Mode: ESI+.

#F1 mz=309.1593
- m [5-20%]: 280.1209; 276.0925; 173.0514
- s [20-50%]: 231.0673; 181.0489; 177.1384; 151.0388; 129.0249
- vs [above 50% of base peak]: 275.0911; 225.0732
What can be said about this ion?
No formula scored well. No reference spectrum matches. Eluted at 2.3 min.

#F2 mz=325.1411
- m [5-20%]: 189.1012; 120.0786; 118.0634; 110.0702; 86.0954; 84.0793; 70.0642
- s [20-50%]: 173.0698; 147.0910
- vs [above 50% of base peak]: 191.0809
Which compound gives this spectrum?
Tentatively Quinoxalinedione + 2Methyl +, Cc1cc2[nH]c(=O)c(=O)n(CC(O)C(O)C(O)CO)c2cc1C or a related isomer (C15H20N2O6, [M+H]+). Eluted at 2.8 min.
Peak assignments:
70.0642 C4H8N+
84.0793 C5H10N+
86.0954 C5H12N+
118.0634 C8H8N+
147.0910 C9H11N2+
173.0698 C10H9N2O+
189.1012 C11H13N2O+
191.0809 C10H11N2O2+
Chance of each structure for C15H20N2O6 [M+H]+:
0.19 Quinoxalinedione + 2Methyl +, Cc1cc2[nH]c(=O)c(=O)n(CC(O)C(O)C(O)CO)c2cc1C
0.11 Cc1cc2[nH]c(=O)c(=O)n(C(O)C(O)C(O)CCO)c2cc1C (in silico)
0.70 other

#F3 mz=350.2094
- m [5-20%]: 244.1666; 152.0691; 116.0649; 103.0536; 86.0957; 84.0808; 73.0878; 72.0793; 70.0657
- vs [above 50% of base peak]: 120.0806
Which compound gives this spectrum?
C18H28N3O4+; most likely C18H27N3O4 as [M+H]+. No structure assigned. Eluted at 2.8 min.
Peak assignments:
70.0657 C4H8N+
72.0793 C4H10N+
84.0808 C5H10N+
86.0957 C5H12N+
103.0536 C8H7+
120.0806 C8H10N+
152.0691 C8H10NO2+
244.1666 C16H22NO+
Chance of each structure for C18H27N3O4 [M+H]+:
0.14 Phe-Leu-Ala, CC(C)CC(NC(=O)C(N)Cc1ccccc1)C(=O)NC(C)C(=O)O
0.07 Phe-Ala-Ile, CCC(C)C(NC(=O)C(C)NC(=O)C(N)Cc1ccccc1)C(=O)O
0.06 Phe-Ile-Ala, CCC(C)C(NC(=O)C(N)Cc1ccccc1)C(=O)NC(C)C(=O)O
0.73 other

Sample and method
Organism: Homo sapiens
Mass spectrometer: maXis
Preparation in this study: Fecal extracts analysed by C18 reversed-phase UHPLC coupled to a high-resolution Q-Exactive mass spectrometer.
Material: feces
Clinical group: ulcerative colitis
Study: IBD Severity Part 2 Human Samples
